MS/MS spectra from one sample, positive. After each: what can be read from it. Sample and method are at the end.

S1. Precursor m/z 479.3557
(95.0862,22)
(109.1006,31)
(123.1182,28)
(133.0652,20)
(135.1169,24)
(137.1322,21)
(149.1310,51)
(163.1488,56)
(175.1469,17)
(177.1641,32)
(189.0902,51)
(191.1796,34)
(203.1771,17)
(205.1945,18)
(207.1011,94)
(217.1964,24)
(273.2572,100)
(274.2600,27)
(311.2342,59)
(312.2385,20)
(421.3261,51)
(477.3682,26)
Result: By mass alone: 137.1322 C10H17+, 109.1006 C8H13+, 95.0862 C7H11+. It comes off at 15.0 min.

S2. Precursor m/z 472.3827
(81.0705,3)
(95.0864,3)
(109.1018,3)
(121.0983,6)
(123.1170,4)
(149.1320,3)
(165.0919,25) [C10H13O2+]
(167.1066,10) [C10H15O2+]
(175.0764,3)
(177.0552,5) [C10H9O3+]
(185.1169,6) [C10H17O3+]
(195.0627,2)
(203.1769,4)
(205.1232,8) [C13H17O2+]
(217.1214,16) [C14H17O2+]
(217.1951,2)
(219.1369,3)
(231.1348,3)
(245.1537,3)
(423.3254,100) [C29H43O2+ (loss of CH7NO)]
(424.3280,36)
(425.3303,3)
Result: Tentatively COCc1c(O)c(C)c(C)c2c1CCC(C)(CCC=C(C)CCC=C(C)CCC=C(C)C)O2 or a related isomer (C30H46O3, [M+NH4]+). It comes off at 15.3 min.
Ranked candidates for C30H46O3 [M+NH4]+: COCc1c(O)c(C)c(C)c2c1CCC(C)(CCC=C(C)CCC=C(C)CCC=C(C)C)O2 (0.15); not listed (0.85)

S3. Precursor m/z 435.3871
(71.0496,2)
(79.0555,10)
(80.0572,2)
(83.0502,11)
(85.1022,4)
(93.0693,21) [C7H9+]
(107.0495,6) [C7H7O+]
(107.0858,13) [C8H11+]
(121.1008,45)
(122.1038,6)
(131.0850,7) [C10H11+]
(149.0211,3)
(149.0966,100) [C10H13O+]
(150.0986,12)
(167.1055,6)
(435.3814,19) [C28H51O3+ (precursor)]
Result: C28H51O3+; most likely C28H50O3 as [M+H]+. No structure assigned. It comes off at 15.2 min.

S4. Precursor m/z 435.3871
(79.0554,13)
(83.0496,9) [C5H7O+]
(85.0999,2)
(91.0555,2)
(93.0695,27) [C7H9+]
(95.0863,3)
(97.0997,3)
(105.0737,2)
(107.0480,7)
(107.0848,11) [C8H11+]
(119.0836,2)
(121.1016,39)
(122.1040,3)
(131.0864,5) [C10H11+]
(149.0226,5)
(149.0957,100) [C10H13O+]
(150.1000,9)
(167.1057,7) [C10H15O2+]
(433.3033,3)
Result: C28H51O3+; most likely C28H50O3 as [M+H]+. No structure assigned. It comes off at 15.2 min.

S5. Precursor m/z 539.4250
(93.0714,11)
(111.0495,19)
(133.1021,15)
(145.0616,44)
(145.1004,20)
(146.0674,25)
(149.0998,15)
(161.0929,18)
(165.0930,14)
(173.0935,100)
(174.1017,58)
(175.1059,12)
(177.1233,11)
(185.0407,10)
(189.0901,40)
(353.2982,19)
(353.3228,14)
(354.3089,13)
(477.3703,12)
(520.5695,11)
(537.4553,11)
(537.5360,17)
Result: By mass alone: 174.1017 C10H12N3+, 145.1004 C11H13+. It comes off at 14.9 min.

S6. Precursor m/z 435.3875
(83.0869,4)
(107.0489,23) [C7H7O+]
(108.0535,3)
(149.0240,2)
(149.0954,3)
(177.1275,100) [C12H17O+]
(178.1311,18)
Result: Best ion formula, uncertain: C28H51O3+. A better scan would help confirm this. It comes off at 15.3 min.

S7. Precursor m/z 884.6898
(261.2159,2)
(278.2501,3)
(686.6082,17) [C44H80NO4+]
(687.6111,10) [C41H83O7+]
(704.6169,100) [C44H82NO5+]
(705.6218,47)
(706.6228,8)
(721.6112,3)
(866.6598,11)
(867.6666,8)
Result: A weak lead: HexCer 44:3;O5, C50H93NO11, [M+H]+. It comes off at 15.3 min.

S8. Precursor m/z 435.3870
(83.0865,4) [C6H11+]
(107.0495,29) [C7H7O+]
(108.0523,2)
(177.1276,100) [C12H17O+]
(178.1309,13)
Result: Best ion formula, uncertain: C28H51O3+. A better scan would help confirm this. It comes off at 15.4 min.

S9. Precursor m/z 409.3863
(95.0857,21) [C7H11+]
(109.1020,31) [C8H13+]
(121.1016,15)
(123.1164,17)
(135.1177,18)
(137.1326,10) [C10H17+]
(149.1319,22)
(163.1485,15)
(173.1217,8)
(177.1637,9) [C13H21+]
(189.1619,8)
(191.1791,49) [C14H23+]
(203.1787,31)
(205.1960,24) [C15H25+]
(206.1993,8)
(217.1962,16)
(219.2113,23) [C16H27+]
(231.2103,8) [C17H27+]
(375.3646,16)
(393.3720,91)
(394.3736,20)
(409.3818,100) [C30H49+ (precursor)]
Result: Composition C30H49+; not identified further. It comes off at 15.3 min.

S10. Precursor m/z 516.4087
(81.0707,25) [C6H9+]
(95.0851,25) [C7H11+]
(109.1012,38) [C8H13+]
(121.1013,48)
(131.0492,25) [C9H7O+]
(133.0622,22)
(135.1165,28)
(147.1172,55)
(149.1318,79)
(161.0956,65) [C11H13O+]
(161.1331,22) [C12H17+]
(163.1474,43)
(173.0964,45) [C12H13O+]
(175.1106,23)
(177.1642,33) [C13H21+]
(189.0913,85) [C12H13O2+]
(191.1779,26)
(193.1230,45) [C12H17O2+]
(203.1790,42)
(217.1945,46) [C16H25+]
(273.2572,100) [C20H33+]
(274.2595,26)
Result: C32H54NO4+; most likely C32H50O4 as [M+NH4]+. No structure assigned. It comes off at 14.9 min.

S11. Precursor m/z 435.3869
(83.0870,9)
(107.0493,42) [C7H7O+]
(108.0532,3)
(177.1278,100) [C12H17O+]
(178.1307,17)
Result: Best ion formula, uncertain: C28H51O3+. A better scan would help confirm this. It comes off at 15.4 min.

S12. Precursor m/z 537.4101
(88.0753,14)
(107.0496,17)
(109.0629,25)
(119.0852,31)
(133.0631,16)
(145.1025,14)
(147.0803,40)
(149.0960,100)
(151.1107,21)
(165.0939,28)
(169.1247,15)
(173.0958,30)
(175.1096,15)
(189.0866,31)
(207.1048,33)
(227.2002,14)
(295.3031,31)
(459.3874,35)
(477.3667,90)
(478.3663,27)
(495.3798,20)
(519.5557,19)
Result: By mass alone: 149.0960 C10H13O+, 119.0852 C9H11+, 107.0496 C7H7O+, 88.0753 C4H10NO+. It comes off at 15.1 min.

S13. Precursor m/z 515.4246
(81.0696,27) [C6H9+]
(95.0877,18)
(109.1032,15)
(133.0630,33)
(133.1004,21) [C10H13+]
(147.1179,18)
(149.1324,44)
(163.1463,18)
(173.1334,16) [C13H17+]
(175.1163,14)
(177.1264,23) [C12H17O+]
(177.1630,27) [C13H21+]
(189.0919,100) [C12H13O2+]
(195.1314,17)
(217.1927,15)
(231.1004,30) [C14H15O3+]
(269.1807,19)
(271.2409,96) [C20H31+]
(273.2558,24)
(327.2479,18)
(477.3625,15)
(513.3544,16)
Result: Best ion formula, uncertain: C32H55N2O3+. It comes off at 15.0 min.

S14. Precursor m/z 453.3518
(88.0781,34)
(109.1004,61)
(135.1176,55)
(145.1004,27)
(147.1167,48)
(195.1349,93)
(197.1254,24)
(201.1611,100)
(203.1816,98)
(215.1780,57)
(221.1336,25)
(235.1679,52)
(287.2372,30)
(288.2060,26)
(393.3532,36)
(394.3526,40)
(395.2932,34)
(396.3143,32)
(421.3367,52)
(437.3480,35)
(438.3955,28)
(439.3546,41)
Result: By mass alone: 145.1004 C11H13+, 109.1004 C8H13+. It comes off at 14.9 min.

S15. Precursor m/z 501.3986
(79.0544,3)
(102.0901,5)
(131.0482,6) [C9H7O+]
(145.0651,25) [C10H9O+]
(145.0996,9)
(146.0694,4)
(158.0735,5)
(167.0339,5) [C8H7O4+]
(169.0493,14) [C8H9O4+]
(173.0958,100) [C12H13O+]
(174.0995,18)
(185.0470,4)
(187.0594,8)
(191.1049,3)
(229.0824,5)
(241.1094,9)
(243.1222,31)
(244.1278,3)
(353.2304,3)
(355.2444,6)
(483.3668,4)
(485.3740,3)
Result: Composition C32H53O4+; not identified further. A better scan would help confirm this. It comes off at 15.0 min.

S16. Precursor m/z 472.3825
(109.1006,3)
(121.1015,2)
(135.1153,3)
(149.1321,2)
(165.0909,23) [C10H13O2+]
(166.0940,2)
(175.0751,4) [C11H11O2+]
(189.0913,3)
(203.1069,2)
(203.1797,4)
(205.1216,7) [C13H17O2+]
(217.1225,12) [C14H17O2+]
(218.1259,2)
(219.1371,2)
(231.1400,3)
(287.2003,3)
(423.3247,100) [C29H43O2+ (loss of CH7NO)]
(424.3271,30)
(425.3321,5)
Result: Tentatively COCc1c(O)c(C)c(C)c2c1CCC(C)(CCC=C(C)CCC=C(C)CCC=C(C)C)O2 or a related isomer (C30H46O3, [M+NH4]+). It comes off at 15.3 min.
Ranked candidates for C30H46O3 [M+NH4]+: COCc1c(O)c(C)c(C)c2c1CCC(C)(CCC=C(C)CCC=C(C)CCC=C(C)C)O2 (0.15); not listed (0.85)

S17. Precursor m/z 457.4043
(83.0870,4)
(85.1027,4)
(97.1014,16) [C7H13+]
(99.1171,4) [C7H15+]
(111.1167,19) [C8H15+]
(125.1342,13)
(133.0651,6) [C9H9O+]
(139.1482,13) [C10H19+]
(141.1625,3)
(147.1180,4)
(153.1636,9) [C11H21+]
(167.1790,7) [C12H23+]
(175.1100,9)
(181.1959,6) [C13H25+]
(195.2096,5)
(279.2999,6)
(339.3265,6) [C22H43O2+]
(399.3452,100) [C24H47O4+ (loss of C2H6N2)]
(400.3497,14)
(423.3604,6)
(441.3723,5)
(455.3874,6)
Result: Best ion formula, uncertain: C26H53N2O4+. Another ion of the same compound would help confirm this. It comes off at 15.0 min.

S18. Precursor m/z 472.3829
(95.0849,2)
(109.1015,3)
(135.1169,4)
(149.1323,3)
(165.0913,24) [C10H13O2+]
(166.0943,2)
(175.0756,7) [C11H11O2+]
(189.0909,4) [C12H13O2+]
(191.1062,2)
(203.1778,3)
(205.1223,8) [C13H17O2+]
(217.1227,13) [C14H17O2+]
(219.1378,4) [C14H19O2+]
(231.1371,3)
(287.2006,3)
(299.2002,2)
(423.3252,100) [C29H43O2+ (loss of CH7NO)]
(424.3284,34)
(425.3312,5)
Result: Tentatively COCc1c(O)c(C)c(C)c2c1CCC(C)(CCC=C(C)CCC=C(C)CCC=C(C)C)O2 or a related isomer (C30H46O3, [M+NH4]+). It comes off at 15.3 min.
Ranked candidates for C30H46O3 [M+NH4]+: COCc1c(O)c(C)c(C)c2c1CCC(C)(CCC=C(C)CCC=C(C)CCC=C(C)C)O2 (0.15); not listed (0.85)

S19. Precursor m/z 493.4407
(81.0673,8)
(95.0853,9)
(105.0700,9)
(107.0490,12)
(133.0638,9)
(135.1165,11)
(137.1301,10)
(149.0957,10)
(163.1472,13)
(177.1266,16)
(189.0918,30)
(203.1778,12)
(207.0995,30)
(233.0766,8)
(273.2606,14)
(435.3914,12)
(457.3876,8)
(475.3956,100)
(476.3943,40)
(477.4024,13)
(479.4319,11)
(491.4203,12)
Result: By mass alone: 107.0490 C7H7O+, 105.0700 C8H9+, 95.0853 C7H11+. It comes off at 15.2 min.

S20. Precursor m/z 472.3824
(109.1008,3)
(135.1165,4)
(149.1319,2)
(165.0905,25) [C10H13O2+]
(166.0933,2)
(175.0744,6) [C11H11O2+]
(189.0912,2)
(203.1781,4)
(205.1218,7) [C13H17O2+]
(217.1214,13) [C14H17O2+]
(219.1366,3)
(231.1380,3)
(287.2001,2)
(423.3258,100) [C29H43O2+ (loss of CH7NO)]
(424.3286,36)
(425.3302,5)
Result: Tentatively COCc1c(O)c(C)c(C)c2c1CCC(C)(CCC=C(C)CCC=C(C)CCC=C(C)C)O2 or a related isomer (C30H46O3, [M+NH4]+). It comes off at 15.2 min.
Ranked candidates for C30H46O3 [M+NH4]+: COCc1c(O)c(C)c(C)c2c1CCC(C)(CCC=C(C)CCC=C(C)CCC=C(C)C)O2 (0.15); not listed (0.85)

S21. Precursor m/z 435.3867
(79.0547,10) [C6H7+]
(83.0495,4) [C5H7O+]
(85.1013,6) [C6H13+]
(86.1104,3)
(93.0694,23) [C7H9+]
(94.0764,4)
(107.0493,9) [C7H7O+]
(107.0861,18) [C8H11+]
(119.0846,4) [C9H11+]
(121.1014,37)
(122.1028,3)
(127.1474,4) [C9H19+]
(149.0218,18)
(149.0961,100) [C10H13O+]
(149.1327,7)
(150.0992,12)
(151.1132,5)
(167.1039,6)
(177.1283,21) [C12H17O+]
(195.1384,7) [C12H19O2+]
(433.2991,5)
(435.3805,14) [C28H51O3+ (precursor)]
Result: Best ion formula, uncertain: C28H51O3+. It comes off at 15.2 min.

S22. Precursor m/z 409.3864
(95.0859,17) [C7H11+]
(109.1012,44) [C8H13+]
(121.1008,7)
(123.1147,11)
(135.1163,20)
(137.1323,12) [C10H17+]
(149.1333,22)
(155.1047,9)
(161.1322,6) [C12H17+]
(163.1481,18)
(173.1159,10)
(191.1788,52) [C14H23+]
(192.1808,6)
(203.1792,27)
(205.1938,33)
(217.1957,17) [C16H25+]
(219.2110,25) [C16H27+]
(231.2103,6) [C17H27+]
(375.3607,25)
(393.3711,85)
(394.3744,28)
(409.3828,100) [C30H49+ (precursor)]
Result: Composition C30H49+; not identified further. It comes off at 15.3 min.

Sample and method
Species: Euphorbia hyssopifolia
Acquired on: Maxis II q-TOF
Preparation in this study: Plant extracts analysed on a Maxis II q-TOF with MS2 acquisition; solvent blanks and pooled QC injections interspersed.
Material: stem
Title: Various plant parts
Accession: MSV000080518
